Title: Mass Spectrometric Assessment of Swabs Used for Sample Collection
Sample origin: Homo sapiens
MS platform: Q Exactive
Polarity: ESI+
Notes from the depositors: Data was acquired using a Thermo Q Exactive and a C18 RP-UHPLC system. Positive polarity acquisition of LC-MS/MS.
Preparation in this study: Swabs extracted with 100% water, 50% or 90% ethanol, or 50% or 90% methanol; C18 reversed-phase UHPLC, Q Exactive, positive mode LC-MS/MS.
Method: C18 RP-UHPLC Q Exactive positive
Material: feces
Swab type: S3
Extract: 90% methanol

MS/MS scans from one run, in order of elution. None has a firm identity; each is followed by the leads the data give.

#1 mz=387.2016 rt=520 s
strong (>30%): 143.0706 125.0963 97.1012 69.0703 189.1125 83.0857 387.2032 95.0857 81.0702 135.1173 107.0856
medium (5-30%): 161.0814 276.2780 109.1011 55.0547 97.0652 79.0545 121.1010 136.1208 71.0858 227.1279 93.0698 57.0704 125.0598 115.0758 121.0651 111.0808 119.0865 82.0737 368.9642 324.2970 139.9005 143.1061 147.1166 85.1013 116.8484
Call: Ion C19H31O8+, likely [M+H]+ of C19H30O8; structure open. This scan alone may not settle the call. Confidence 0.73.
Annotated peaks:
- 387.2032 C19H31O8+ (precursor)
- 227.1279 C12H19O4+
- 189.1125 C9H17O4+
- 161.0814 C7H13O4+
- 147.1166 C11H15+
- 143.1061 C8H15O2+
- 143.0706 C7H11O3+
- 135.1173 C10H15+
- 125.0598 C7H9O2+
- 121.0651 C8H9O+
- 119.0865 C9H11+
- 115.0758 C6H11O2+
- 111.0808 C7H11O+
- 109.1011 C8H13+
- 107.0856 C8H11+
- 97.1012 C7H13+
- 97.0652 C6H9O+
- 95.0857 C7H11+
- 93.0698 C7H9+
- 85.1013 C6H13+
- 83.0857 C6H11+
- 81.0702 C6H9+
- 79.0545 C6H7+
- 71.0858 C5H11+
- 69.0703 C5H9+
- 57.0704 C4H9+
- 55.0547 C4H7+

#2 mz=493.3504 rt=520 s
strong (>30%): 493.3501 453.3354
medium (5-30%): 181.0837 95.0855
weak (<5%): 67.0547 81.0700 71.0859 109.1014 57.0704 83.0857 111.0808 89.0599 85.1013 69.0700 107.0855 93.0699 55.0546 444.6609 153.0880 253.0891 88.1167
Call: Ion C27H50NaO6+, likely [M+Na]+ of C27H50O6; structure open.

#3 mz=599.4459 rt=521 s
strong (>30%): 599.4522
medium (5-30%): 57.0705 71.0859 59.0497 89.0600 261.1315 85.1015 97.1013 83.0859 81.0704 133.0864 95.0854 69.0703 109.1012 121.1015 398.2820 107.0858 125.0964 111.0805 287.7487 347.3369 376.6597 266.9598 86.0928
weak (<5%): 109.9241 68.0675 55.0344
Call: By mass alone: 111.0805 C7H11O+, 109.1012 C8H13+, 107.0858 C8H11+, 97.1013 C7H13+, 95.0854 C7H11+, 89.0600 C4H9O2+, 85.1015 C6H13+, 83.0859 C6H11+, 81.0704 C6H9+, 71.0859 C5H11+, 69.0703 C5H9+, 59.0497 C3H7O+, 57.0705 C4H9+. No confident formula. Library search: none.

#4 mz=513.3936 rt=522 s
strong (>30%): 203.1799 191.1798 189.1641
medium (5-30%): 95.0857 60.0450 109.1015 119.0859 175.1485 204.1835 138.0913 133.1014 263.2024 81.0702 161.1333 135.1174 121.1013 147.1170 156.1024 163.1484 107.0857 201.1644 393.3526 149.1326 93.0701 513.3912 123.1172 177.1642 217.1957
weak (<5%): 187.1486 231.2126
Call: Best ion formula, uncertain: C33H53O4+. Confidence 0.81.
Annotated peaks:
- 513.3912 C33H53O4+ (precursor)
- 393.3526 C29H45+
- 217.1957 C16H25+
- 203.1799 C15H23+
- 201.1644 C15H21+
- 191.1798 C14H23+
- 189.1641 C14H21+
- 177.1642 C13H21+
- 175.1485 C13H19+
- 163.1484 C12H19+
- 161.1333 C12H17+
- 149.1326 C11H17+
- 147.1170 C11H15+
- 135.1174 C10H15+
- 123.1172 C9H15+
- 119.0859 C9H11+
- 109.1015 C8H13+
- 107.0857 C8H11+
- 95.0857 C7H11+
- 93.0701 C7H9+
- 81.0702 C6H9+

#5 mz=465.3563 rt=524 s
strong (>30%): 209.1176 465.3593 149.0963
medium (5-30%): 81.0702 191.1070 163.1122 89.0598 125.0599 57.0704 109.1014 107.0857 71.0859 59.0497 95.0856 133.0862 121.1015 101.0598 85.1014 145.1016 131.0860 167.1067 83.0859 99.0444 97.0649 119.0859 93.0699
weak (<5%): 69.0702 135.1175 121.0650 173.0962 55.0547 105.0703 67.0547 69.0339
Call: Best ion formula, uncertain: C28H49O5+. This scan alone may not settle the call. Confidence 0.88.
Annotated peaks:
- 465.3593 C28H49O5+ (precursor)
- 209.1176 C12H17O3+
- 191.1070 C12H15O2+
- 167.1067 C10H15O2+
- 163.1122 C11H15O+
- 149.0963 C10H13O+
- 145.1016 C11H13+
- 131.0860 C10H11+
- 125.0599 C7H9O2+
- 119.0859 C9H11+
- 109.1014 C8H13+
- 107.0857 C8H11+
- 101.0598 C5H9O2+
- 99.0444 C5H7O2+
- 97.0649 C6H9O+
- 95.0856 C7H11+
- 93.0699 C7H9+
- 85.1014 C6H13+
- 83.0859 C6H11+
- 81.0702 C6H9+
- 71.0859 C5H11+
- 59.0497 C3H7O+
- 57.0704 C4H9+

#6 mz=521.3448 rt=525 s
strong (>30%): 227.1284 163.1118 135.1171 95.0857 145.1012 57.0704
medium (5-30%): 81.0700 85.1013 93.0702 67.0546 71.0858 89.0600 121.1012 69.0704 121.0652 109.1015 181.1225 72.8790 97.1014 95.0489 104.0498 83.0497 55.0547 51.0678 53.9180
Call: Ion C28H50NaO7+, likely [M+Na]+ of C28H50O7; structure open. This scan alone may not settle the call. Confidence 0.71.
Annotated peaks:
- 227.1284 C12H19O4+
- 181.1225 C11H17O2+
- 163.1118 C11H15O+
- 145.1012 C11H13+
- 135.1171 C10H15+
- 121.0652 C8H9O+
- 109.1015 C8H13+
- 97.1014 C7H13+
- 95.0857 C7H11+
- 95.0489 C6H7O+
- 93.0702 C7H9+
- 85.1013 C6H13+
- 83.0497 C5H7O+
- 81.0700 C6H9+
- 71.0858 C5H11+
- 69.0704 C5H9+
- 67.0546 C5H7+
- 57.0704 C4H9+
- 55.0547 C4H7+

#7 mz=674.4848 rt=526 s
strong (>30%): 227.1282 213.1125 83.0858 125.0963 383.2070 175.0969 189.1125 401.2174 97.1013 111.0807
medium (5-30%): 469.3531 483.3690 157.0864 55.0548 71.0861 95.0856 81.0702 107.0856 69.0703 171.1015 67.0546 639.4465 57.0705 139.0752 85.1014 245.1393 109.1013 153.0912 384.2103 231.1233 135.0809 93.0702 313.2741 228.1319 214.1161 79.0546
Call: Best ion formula, uncertain: C36H68NO10+.
Annotated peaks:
- 639.4465 C36H63O9+
- 483.3690 C28H51O6+
- 469.3531 C27H49O6+
- 401.2174 C20H33O8+
- 313.2741 C19H37O3+
- 245.1393 C12H21O5+
- 231.1233 C11H19O5+
- 227.1282 C12H19O4+
- 213.1125 C11H17O4+
- 189.1125 C9H17O4+
- 175.0969 C8H15O4+
- 171.1015 C9H15O3+
- 157.0864 C8H13O3+
- 153.0912 C9H13O2+
- 139.0752 C8H11O2+
- 135.0809 C9H11O+
- 111.0807 C7H11O+
- 109.1013 C8H13+
- 107.0856 C8H11+
- 97.1013 C7H13+
- 95.0856 C7H11+
- 93.0702 C7H9+
- 85.1014 C6H13+
- 83.0858 C6H11+
- 81.0702 C6H9+
- 79.0546 C6H7+
- 71.0861 C5H11+
- 69.0703 C5H9+
- 67.0546 C5H7+
- 57.0705 C4H9+
- 55.0548 C4H7+

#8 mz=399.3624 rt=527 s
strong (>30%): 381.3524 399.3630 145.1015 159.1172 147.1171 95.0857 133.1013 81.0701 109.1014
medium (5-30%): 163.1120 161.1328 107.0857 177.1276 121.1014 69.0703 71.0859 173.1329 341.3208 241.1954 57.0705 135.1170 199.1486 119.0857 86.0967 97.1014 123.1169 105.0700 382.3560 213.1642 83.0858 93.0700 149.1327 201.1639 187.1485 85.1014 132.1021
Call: Mass differences fit H2O to 381.3524. By mass alone: 173.1329 C13H17+, 163.1120 C11H15O+, 161.1328 C12H17+, 159.1172 C12H15+, 149.1327 C11H17+, 147.1171 C11H15+, 145.1015 C11H13+, 135.1170 C10H15+, 132.1021 C6H14NO2+, 123.1169 C9H15+, 119.0857 C9H11+, 109.1014 C8H13+, 107.0857 C8H11+, 105.0700 C8H9+, 97.1014 C7H13+, 95.0857 C7H11+, 93.0700 C7H9+, 86.0967 C5H12N+, 85.1014 C6H13+, 83.0858 C6H11+, 81.0701 C6H9+, 71.0859 C5H11+, 69.0703 C5H9+, 57.0705 C4H9+. No confident formula. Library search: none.

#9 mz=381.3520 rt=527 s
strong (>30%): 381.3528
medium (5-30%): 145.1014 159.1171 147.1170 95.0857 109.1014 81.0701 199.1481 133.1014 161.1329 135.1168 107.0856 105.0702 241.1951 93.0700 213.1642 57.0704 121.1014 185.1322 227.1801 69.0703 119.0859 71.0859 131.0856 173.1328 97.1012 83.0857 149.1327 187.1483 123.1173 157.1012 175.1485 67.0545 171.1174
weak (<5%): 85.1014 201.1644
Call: Ion C28H45+, likely [M+H-2H2O]+ of C28H48O2; structure open. Likely class: Steroids and steroid derivatives. Confidence 0.83.
Annotated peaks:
- 381.3528 C28H45+ (precursor)
- 241.1951 C18H25+
- 227.1801 C17H23+
- 213.1642 C16H21+
- 201.1644 C15H21+
- 199.1481 C15H19+
- 187.1483 C14H19+
- 185.1322 C14H17+
- 175.1485 C13H19+
- 173.1328 C13H17+
- 171.1174 C13H15+
- 161.1329 C12H17+
- 159.1171 C12H15+
- 157.1012 C12H13+
- 149.1327 C11H17+
- 147.1170 C11H15+
- 145.1014 C11H13+
- 135.1168 C10H15+
- 131.0856 C10H11+
- 123.1173 C9H15+
- 119.0859 C9H11+
- 109.1014 C8H13+
- 107.0856 C8H11+
- 105.0702 C8H9+
- 97.1012 C7H13+
- 95.0857 C7H11+
- 93.0700 C7H9+
- 85.1014 C6H13+
- 83.0857 C6H11+
- 81.0701 C6H9+
- 71.0859 C5H11+
- 69.0703 C5H9+
- 67.0545 C5H7+
- 57.0704 C4H9+

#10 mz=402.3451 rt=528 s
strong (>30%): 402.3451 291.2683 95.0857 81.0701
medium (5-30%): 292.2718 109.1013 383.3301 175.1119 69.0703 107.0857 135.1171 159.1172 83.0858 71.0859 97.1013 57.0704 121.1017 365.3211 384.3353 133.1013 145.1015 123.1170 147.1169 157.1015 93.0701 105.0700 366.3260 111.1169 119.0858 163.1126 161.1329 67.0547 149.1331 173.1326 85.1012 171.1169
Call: Ion C27H45O2+, likely [M+H]+ of C27H44O2; structure open. The selected precursor is its M+1 isotope peak. Confidence 0.85.

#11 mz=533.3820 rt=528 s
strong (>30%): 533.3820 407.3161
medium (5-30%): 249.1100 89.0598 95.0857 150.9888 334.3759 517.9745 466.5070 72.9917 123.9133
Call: Best ion formula, uncertain: C30H54NaO6+. Another ion of the same compound would help confirm this. Confidence 0.59.
Annotated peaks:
- 533.3820 C30H54NaO6+ (precursor)
- 407.3161 C25H43O4+
- 249.1100 C12H18NaO4+
- 95.0857 C7H11+
- 72.9917 C2HO3+

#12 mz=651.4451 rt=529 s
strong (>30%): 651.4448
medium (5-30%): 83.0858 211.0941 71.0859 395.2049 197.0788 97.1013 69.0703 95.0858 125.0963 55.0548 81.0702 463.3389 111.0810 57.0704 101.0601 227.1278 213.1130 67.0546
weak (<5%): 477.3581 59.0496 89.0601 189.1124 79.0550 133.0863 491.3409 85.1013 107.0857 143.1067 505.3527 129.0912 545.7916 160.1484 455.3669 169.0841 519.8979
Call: Best ion formula, uncertain: C35H64NaO9+.
Annotated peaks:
- 651.4448 C35H64NaO9+ (precursor)
- 477.3581 C29H49O5+
- 463.3389 C26H48NaO5+
- 395.2049 C19H32NaO7+
- 227.1278 C12H19O4+
- 213.1130 C11H17O4+
- 211.0941 C9H16NaO4+
- 197.0788 C8H14NaO4+
- 189.1124 C9H17O4+
- 169.0841 C7H14NaO3+
- 143.1067 C8H15O2+
- 129.0912 C7H13O2+
- 111.0810 C7H11O+
- 107.0857 C8H11+
- 101.0601 C5H9O2+
- 97.1013 C7H13+
- 95.0858 C7H11+
- 85.1013 C6H13+
- 83.0858 C6H11+
- 81.0702 C6H9+
- 79.0550 C6H7+
- 71.0859 C5H11+
- 69.0703 C5H9+
- 67.0546 C5H7+
- 59.0496 C3H7O+
- 57.0704 C4H9+
- 55.0548 C4H7+

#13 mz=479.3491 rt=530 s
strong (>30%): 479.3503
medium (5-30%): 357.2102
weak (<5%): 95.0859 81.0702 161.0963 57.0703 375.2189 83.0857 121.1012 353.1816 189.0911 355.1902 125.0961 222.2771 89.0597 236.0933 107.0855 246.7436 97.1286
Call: Best ion formula, uncertain: C30H48NaO3+. Confidence 0.58.
Annotated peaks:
- 479.3503 C30H48NaO3+ (precursor)
- 189.0911 C12H13O2+
- 161.0963 C11H13O+
- 107.0855 C8H11+
- 95.0859 C7H11+
- 83.0857 C6H11+
- 81.0702 C6H9+
- 57.0703 C4H9+
Chance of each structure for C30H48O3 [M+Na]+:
- Testosterone undecanoate, CCCCCCCCCCC(=O)OC1CCC2C3CCC4=CC(=O)CCC4(C)C3CCC12C 0.17
- not listed 0.83

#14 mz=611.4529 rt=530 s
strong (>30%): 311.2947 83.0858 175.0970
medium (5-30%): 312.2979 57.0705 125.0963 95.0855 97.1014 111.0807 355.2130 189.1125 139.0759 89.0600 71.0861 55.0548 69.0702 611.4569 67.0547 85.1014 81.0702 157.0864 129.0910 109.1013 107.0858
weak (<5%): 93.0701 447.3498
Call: By mass alone: 157.0864 C8H13O3+, 139.0759 C8H11O2+, 129.0910 C7H13O2+, 111.0807 C7H11O+, 109.1013 C8H13+, 107.0858 C8H11+, 97.1014 C7H13+, 95.0855 C7H11+, 89.0600 C4H9O2+, 85.1014 C6H13+, 83.0858 C6H11+, 81.0702 C6H9+, 71.0861 C5H11+, 69.0702 C5H9+, 67.0547 C5H7+, 57.0705 C4H9+, 55.0548 C4H7+. Ranked ion formulas (unconfirmed): C35H63O8+ (94% of fragment height). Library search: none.

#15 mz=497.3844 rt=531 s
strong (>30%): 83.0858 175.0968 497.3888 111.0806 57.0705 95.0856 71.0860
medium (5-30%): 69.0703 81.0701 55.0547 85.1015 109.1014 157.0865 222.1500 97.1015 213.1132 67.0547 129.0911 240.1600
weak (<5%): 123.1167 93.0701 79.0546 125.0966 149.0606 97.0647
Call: Best ion formula, uncertain: C29H53O6+. Confidence 0.63.
Annotated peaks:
- 497.3888 C29H53O6+ (precursor)
- 213.1132 C11H17O4+
- 175.0968 C8H15O4+
- 157.0865 C8H13O3+
- 129.0911 C7H13O2+
- 123.1167 C9H15+
- 111.0806 C7H11O+
- 109.1014 C8H13+
- 97.1015 C7H13+
- 95.0856 C7H11+
- 93.0701 C7H9+
- 85.1015 C6H13+
- 83.0858 C6H11+
- 81.0701 C6H9+
- 71.0860 C5H11+
- 69.0703 C5H9+
- 67.0547 C5H7+
- 57.0705 C4H9+
- 55.0547 C4H7+

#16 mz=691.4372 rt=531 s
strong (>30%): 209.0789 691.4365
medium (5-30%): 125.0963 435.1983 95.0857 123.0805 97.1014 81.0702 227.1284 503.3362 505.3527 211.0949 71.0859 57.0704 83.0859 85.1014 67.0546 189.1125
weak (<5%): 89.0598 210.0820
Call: By mass alone: 123.0805 C8H11O+, 97.1014 C7H13+, 95.0857 C7H11+, 85.1014 C6H13+, 83.0859 C6H11+, 81.0702 C6H9+, 71.0859 C5H11+, 67.0546 C5H7+, 57.0704 C4H9+. Ranked ion formulas (unconfirmed): C37H64NaO10+ (97% of fragment height). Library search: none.
